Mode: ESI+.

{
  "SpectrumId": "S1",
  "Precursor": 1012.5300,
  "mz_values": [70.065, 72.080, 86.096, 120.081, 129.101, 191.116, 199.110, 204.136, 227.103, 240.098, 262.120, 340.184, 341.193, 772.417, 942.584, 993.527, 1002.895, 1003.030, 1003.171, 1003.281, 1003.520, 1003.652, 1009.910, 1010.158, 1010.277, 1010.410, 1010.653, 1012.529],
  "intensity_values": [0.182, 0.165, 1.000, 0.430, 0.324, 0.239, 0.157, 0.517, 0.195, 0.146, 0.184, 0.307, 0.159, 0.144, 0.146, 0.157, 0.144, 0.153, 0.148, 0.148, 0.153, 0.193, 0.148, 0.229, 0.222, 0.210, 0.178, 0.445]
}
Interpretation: By mass alone: 120.081 C8H10N+, 86.096 C5H12N+, 72.080 C4H10N+, 70.065 C4H8N+. Eluted at 12.0 min.

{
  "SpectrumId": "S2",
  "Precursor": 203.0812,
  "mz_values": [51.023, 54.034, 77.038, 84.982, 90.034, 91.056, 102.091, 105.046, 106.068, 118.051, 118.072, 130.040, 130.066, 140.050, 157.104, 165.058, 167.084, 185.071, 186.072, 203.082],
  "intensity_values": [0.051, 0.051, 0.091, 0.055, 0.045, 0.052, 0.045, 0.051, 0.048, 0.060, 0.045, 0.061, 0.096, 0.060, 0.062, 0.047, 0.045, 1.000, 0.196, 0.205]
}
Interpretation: Tentatively Vasicinone, O=c1c2ccccc2nc2n1CCC2O (C11H10N2O2, [M+H]+). Likely class: Diazanaphthalenes. Eluted at 11.9 min.
Structure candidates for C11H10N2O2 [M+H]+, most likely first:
- 0.63 Vasicinone, O=c1c2ccccc2nc2n1CCC2O
- 0.37 not listed
Peak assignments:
- 51.023 C4H3+
- 54.034 C3H4N+
- 77.038 C6H5+
- 90.034 C6H4N+
- 105.046 C6H5N2+ (loss of C5H6O2)
- 130.066 C9H8N+ (loss of C2H3NO2)
- 140.050 C10H6N+ (loss of CH5NO2)
- 185.071 C11H9N2O+ (loss of H2O)
- 203.082 C11H11N2O2+ precursor

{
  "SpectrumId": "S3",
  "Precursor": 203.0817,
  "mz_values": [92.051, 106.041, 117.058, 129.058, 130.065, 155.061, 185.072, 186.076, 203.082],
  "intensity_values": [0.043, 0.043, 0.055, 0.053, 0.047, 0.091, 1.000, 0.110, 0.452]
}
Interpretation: Tentatively Vasicinone, O=c1c2ccccc2nc2n1CCC2O (C11H10N2O2, [M+H]+). Likely class: Diazanaphthalenes. Eluted at 12.1 min.
Structure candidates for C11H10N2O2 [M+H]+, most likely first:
- 0.63 Vasicinone, O=c1c2ccccc2nc2n1CCC2O
- 0.37 not listed
Peak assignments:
- 130.065 C9H8N+ (loss of C2H3NO2)
- 155.061 C10H7N2+ (loss of CH4O2)
- 185.072 C11H9N2O+ (loss of H2O)
- 203.082 C11H11N2O2+ precursor

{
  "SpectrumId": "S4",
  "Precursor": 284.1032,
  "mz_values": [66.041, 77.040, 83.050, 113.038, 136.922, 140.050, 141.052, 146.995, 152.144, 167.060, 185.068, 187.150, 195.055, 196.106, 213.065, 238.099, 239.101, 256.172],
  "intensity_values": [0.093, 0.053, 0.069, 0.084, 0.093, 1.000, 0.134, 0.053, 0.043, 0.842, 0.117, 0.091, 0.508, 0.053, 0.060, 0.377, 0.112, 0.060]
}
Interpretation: Tentatively 2-(9H-pyrido[3,4-b]indole-3-carbonylamino)propanoic acid, CC(NC(=O)c1cc2c(cn1)[nH]c1ccccc12)C(=O)O (C15H13N3O3, [M+H]+). Eluted at 12.1 min.
Structure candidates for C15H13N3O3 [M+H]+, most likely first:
- 0.62 2-(9H-pyrido[3,4-b]indole-3-carbonylamino)propanoic acid, CC(NC(=O)c1cc2c(cn1)[nH]c1ccccc12)C(=O)O
- 0.05 CC(NC(=O)c1nccc2c1[nH]c1ccccc12)C(=O)O (in silico)
- 0.33 not listed
Peak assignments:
- 83.050 C5H7O+
- 113.038 C9H5+
- 140.050 C10H6N+
- 167.060 C11H7N2+
- 195.055 C12H7N2O+ (loss of C3H7NO2)
- 213.065 C12H9N2O2+ (loss of C3H5NO)
- 238.099 C14H12N3O+ (loss of CH2O2)

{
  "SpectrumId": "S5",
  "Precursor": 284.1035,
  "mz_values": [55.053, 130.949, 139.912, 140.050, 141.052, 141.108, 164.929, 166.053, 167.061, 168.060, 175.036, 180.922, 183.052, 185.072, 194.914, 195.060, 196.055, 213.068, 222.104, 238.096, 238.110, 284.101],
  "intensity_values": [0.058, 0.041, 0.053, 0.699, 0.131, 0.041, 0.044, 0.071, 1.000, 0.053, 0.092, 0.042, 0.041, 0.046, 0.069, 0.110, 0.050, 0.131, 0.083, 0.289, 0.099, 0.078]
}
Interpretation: C15H14N3O3+; most likely C15H13N3O3 as [M+H]+. No structure assigned. This scan alone may not settle the call. Eluted at 12.1 min.
Structure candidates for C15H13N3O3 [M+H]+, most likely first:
- 0.43 2-(9H-pyrido[3,4-b]indole-3-carbonylamino)propanoic acid, CC(NC(=O)c1cc2c(cn1)[nH]c1ccccc12)C(=O)O
- 0.57 not listed
Peak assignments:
- 140.050 C10H6N+
- 167.061 C11H7N2+
- 185.072 C11H9N2O+ (loss of C4H5NO2)
- 284.101 C15H14N3O3+ precursor

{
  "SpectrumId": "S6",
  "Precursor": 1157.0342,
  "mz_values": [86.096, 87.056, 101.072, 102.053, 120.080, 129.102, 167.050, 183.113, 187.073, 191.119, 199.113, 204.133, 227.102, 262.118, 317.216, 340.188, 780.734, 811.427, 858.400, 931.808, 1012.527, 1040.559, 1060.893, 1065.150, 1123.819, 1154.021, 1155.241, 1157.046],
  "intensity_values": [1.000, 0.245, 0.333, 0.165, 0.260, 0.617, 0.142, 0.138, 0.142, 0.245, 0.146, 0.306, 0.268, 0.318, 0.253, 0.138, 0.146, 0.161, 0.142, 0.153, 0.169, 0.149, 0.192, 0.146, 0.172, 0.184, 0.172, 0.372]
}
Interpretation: By mass alone: 120.080 C8H10N+, 101.072 C4H9N2O+, 87.056 C3H7N2O+, 86.096 C5H12N+. Eluted at 12.0 min.

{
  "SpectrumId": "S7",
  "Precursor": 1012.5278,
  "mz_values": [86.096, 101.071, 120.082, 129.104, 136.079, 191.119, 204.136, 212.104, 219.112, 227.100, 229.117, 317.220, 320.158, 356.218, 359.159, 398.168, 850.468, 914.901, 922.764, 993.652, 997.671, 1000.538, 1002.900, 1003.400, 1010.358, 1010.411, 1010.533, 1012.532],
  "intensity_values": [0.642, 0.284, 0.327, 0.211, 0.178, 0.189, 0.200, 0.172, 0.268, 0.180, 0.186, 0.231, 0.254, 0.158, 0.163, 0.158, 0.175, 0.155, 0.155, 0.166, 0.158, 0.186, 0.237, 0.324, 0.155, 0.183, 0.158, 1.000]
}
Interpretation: By mass alone: 101.071 C4H9N2O+, 86.096 C5H12N+. Eluted at 12.0 min.

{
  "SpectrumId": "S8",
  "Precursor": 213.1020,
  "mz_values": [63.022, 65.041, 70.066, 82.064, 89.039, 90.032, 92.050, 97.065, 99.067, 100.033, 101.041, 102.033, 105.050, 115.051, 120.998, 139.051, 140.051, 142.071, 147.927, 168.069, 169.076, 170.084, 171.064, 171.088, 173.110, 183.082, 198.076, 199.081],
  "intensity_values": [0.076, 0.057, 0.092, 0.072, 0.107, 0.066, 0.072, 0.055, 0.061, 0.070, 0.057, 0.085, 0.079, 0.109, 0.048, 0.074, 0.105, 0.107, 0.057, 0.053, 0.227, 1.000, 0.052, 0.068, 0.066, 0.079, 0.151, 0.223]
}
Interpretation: Tentatively Harmine, COc1ccc2c(c1)[nH]c1c(C)nccc12 (C13H12N2O, [M+H]+). Eluted at 12.0 min.
Structure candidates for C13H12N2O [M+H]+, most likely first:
- 0.57 Harmine, COc1ccc2c(c1)[nH]c1c(C)nccc12
- 0.09 6-Methoxyharman, COc1ccc2[nH]c3c(C)nccc3c2c1
- 0.34 not listed
Peak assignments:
- 70.066 C4H8N+
- 89.039 C7H5+
- 92.050 C6H6N+
- 97.065 C6H9O+
- 169.076 C11H9N2+ (loss of C2H4O)
- 170.084 C11H10N2+•

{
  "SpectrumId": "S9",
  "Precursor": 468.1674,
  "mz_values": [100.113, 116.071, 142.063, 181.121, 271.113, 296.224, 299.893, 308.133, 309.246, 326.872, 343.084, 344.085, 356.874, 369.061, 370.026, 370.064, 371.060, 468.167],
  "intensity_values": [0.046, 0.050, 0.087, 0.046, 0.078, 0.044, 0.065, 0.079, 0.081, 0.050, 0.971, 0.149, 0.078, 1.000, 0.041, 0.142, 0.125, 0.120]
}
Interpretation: C21H27N5NaO4S+; most likely C21H27N5O4S as [M+Na]+. No structure assigned. Likely class: Benzene and substituted derivatives. Eluted at 12.3 min.
Peak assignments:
- 100.113 C6H14N+
- 116.071 C5H10NO2+
- 142.063 C8H9NNa+
- 181.121 C11H17O2+
- 343.084 C14H16N4NaO3S+
- 369.061 C15H14N4NaO4S+ (loss of C6H13N)
- 468.167 C21H27N5NaO4S+ precursor

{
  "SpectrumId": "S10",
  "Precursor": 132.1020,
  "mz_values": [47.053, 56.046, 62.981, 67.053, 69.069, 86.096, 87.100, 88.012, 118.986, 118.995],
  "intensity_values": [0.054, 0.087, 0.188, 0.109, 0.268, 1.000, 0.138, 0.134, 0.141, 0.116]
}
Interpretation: [M+H]+ of C6H13NO2; a weak lead is Leucine, CC(C)CC(N)C(=O)O or something close to it. Eluted at 12.0 min.

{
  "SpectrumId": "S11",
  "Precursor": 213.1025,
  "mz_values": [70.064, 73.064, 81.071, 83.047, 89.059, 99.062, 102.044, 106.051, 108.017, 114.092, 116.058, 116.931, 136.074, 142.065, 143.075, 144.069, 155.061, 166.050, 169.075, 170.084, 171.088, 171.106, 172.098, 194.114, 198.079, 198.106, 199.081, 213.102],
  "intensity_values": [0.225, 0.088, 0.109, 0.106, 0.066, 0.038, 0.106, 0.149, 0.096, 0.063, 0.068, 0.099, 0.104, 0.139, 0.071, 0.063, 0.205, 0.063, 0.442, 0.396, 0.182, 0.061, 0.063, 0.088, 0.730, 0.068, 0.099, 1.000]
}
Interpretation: C13H13N2O+; most likely C13H12N2O as [M+H]+. No structure assigned. Eluted at 12.3 min.

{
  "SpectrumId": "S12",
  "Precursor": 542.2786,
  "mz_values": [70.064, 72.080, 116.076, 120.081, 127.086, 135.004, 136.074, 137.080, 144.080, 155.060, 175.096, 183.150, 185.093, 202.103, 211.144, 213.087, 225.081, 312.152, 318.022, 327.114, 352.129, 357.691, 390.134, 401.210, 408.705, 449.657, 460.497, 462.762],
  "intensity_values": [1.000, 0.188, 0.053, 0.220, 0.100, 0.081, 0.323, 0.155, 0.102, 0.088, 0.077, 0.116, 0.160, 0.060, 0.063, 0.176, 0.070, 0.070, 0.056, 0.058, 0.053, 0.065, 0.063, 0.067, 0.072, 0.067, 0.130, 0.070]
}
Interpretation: By mass alone: 120.081 C8H10N+, 70.064 C4H8N+. Eluted at 12.0 min.

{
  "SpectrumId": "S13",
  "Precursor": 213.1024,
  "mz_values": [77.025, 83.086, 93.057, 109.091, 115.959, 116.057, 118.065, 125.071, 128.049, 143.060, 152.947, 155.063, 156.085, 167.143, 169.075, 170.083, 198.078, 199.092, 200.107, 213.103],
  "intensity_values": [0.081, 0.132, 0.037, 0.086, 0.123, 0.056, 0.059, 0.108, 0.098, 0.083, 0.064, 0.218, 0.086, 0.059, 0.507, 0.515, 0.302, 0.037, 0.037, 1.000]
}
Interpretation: The ion is C13H13N2O+. This scan alone may not settle the call. Eluted at 12.3 min.

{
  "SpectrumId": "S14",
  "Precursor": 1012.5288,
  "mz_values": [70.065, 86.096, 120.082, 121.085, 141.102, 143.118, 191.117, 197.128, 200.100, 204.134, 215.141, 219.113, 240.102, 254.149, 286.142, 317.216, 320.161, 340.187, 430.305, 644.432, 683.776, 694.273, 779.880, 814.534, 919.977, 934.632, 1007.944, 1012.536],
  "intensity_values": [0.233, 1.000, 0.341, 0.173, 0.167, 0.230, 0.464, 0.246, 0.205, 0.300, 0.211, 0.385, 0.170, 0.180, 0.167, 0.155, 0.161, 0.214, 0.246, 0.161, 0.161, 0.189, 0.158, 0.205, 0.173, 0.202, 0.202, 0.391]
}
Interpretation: By mass alone: 143.118 C7H15N2O+, 121.085 C5H13O3+, 86.096 C5H12N+, 70.065 C4H8N+. Eluted at 12.1 min.

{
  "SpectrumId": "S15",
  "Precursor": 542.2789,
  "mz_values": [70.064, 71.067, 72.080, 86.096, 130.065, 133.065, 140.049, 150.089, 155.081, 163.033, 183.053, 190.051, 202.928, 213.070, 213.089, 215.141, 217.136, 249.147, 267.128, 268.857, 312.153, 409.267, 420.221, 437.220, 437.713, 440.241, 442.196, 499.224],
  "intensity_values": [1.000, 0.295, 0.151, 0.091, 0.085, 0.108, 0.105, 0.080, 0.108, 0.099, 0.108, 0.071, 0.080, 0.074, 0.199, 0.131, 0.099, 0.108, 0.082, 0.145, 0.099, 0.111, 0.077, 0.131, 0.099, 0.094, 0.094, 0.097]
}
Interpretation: By mass alone: 130.065 C9H8N+, 86.096 C5H12N+, 72.080 C4H10N+, 70.064 C4H8N+. Eluted at 12.0 min.

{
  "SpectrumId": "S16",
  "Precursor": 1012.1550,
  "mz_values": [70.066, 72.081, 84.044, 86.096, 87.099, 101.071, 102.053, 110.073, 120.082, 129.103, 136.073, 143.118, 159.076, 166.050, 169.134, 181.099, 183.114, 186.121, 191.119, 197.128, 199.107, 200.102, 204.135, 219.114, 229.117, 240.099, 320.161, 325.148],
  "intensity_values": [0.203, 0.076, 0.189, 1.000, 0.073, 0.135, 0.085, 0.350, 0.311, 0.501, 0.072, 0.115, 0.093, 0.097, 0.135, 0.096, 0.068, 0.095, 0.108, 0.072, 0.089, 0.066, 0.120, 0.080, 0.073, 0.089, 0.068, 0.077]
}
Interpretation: By mass alone: 159.076 C6H11N2O3+, 143.118 C7H15N2O+, 129.103 C6H13N2O+, 120.082 C8H10N+, 101.071 C4H9N2O+, 86.096 C5H12N+, 84.044 C4H6NO+, 72.081 C4H10N+, 70.066 C4H8N+. Eluted at 12.1 min.

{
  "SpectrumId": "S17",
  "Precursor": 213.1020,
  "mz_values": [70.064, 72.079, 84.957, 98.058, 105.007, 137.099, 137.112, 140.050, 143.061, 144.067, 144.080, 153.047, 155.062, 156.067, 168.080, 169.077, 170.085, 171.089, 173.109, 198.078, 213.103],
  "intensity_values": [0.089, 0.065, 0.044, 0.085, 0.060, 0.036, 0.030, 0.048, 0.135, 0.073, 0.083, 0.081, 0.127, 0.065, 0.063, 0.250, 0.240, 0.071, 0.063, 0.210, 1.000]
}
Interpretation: C13H13N2O+; most likely C13H12N2O as [M+H]+. No structure assigned. Eluted at 12.1 min.
Structure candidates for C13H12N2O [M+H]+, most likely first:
- 0.43 Harmine, COc1ccc2c(c1)[nH]c1c(C)nccc12
- 0.11 6-Methoxyharman, COc1ccc2[nH]c3c(C)nccc3c2c1
- 0.03 7-methoxy-1-methyl-2H-pyrido[3,4-b]indole, COc1ccc2c3cc[nH]c(C)c-3nc2c1
- 0.43 not listed
Peak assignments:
- 140.050 C10H6N+ (loss of C3H7NO)
- 143.061 C9H7N2+ (loss of C4H6O)
- 144.080 C10H10N+ (loss of C3H3NO)
- 168.080 C12H10N+ (loss of CH3NO)
- 169.077 C11H9N2+ (loss of C2H4O)
- 170.085 C11H10N2+•
- 198.078 C12H10N2O+•
- 213.103 C13H13N2O+ precursor

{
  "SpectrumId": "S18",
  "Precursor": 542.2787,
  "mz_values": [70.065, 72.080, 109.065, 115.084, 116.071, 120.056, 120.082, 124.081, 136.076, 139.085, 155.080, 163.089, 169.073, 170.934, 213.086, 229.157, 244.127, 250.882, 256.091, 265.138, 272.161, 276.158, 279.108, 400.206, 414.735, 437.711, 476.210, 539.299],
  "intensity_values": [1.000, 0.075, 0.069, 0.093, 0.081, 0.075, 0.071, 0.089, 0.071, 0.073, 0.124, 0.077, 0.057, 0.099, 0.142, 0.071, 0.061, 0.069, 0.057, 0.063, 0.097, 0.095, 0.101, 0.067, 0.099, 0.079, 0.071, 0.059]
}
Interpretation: By mass alone: 120.082 C8H10N+, 116.071 C5H10NO2+, 109.065 C7H9O+, 70.065 C4H8N+. Eluted at 12.0 min.

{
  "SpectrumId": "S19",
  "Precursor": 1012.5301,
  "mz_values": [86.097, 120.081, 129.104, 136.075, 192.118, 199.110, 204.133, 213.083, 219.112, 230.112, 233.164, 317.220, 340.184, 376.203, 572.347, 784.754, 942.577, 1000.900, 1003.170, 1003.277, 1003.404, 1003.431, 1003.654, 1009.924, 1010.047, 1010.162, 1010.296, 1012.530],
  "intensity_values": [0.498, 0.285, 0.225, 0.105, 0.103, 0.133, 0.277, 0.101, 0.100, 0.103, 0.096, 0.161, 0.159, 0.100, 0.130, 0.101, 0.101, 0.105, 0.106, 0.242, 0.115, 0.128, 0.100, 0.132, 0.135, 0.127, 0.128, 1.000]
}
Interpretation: Best ion formula, uncertain: C56H70N9O9+. Eluted at 12.1 min.
Peak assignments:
- 86.097 C5H12N+
- 120.081 C8H10N+
- 136.075 C6H8N4+•
- 199.110 C12H13N3+•
- 213.083 C4H13N4O6+
- 219.112 C12H15N2O2+
- 233.164 C14H21N2O+
- 1012.530 C56H70N9O9+ precursor

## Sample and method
Organism: Pseudomonas aeruginosa
Mass spectrometer: timsTOF Pro
Study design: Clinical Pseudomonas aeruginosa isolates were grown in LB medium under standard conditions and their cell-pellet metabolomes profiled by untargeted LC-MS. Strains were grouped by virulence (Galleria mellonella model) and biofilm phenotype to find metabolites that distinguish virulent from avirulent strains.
Material: bacterial cell pellet
Strain: isolate F1764
Extract: methanol
Method: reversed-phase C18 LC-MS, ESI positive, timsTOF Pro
Time: grown to OD600 about 2
Medium: LB medium
Title: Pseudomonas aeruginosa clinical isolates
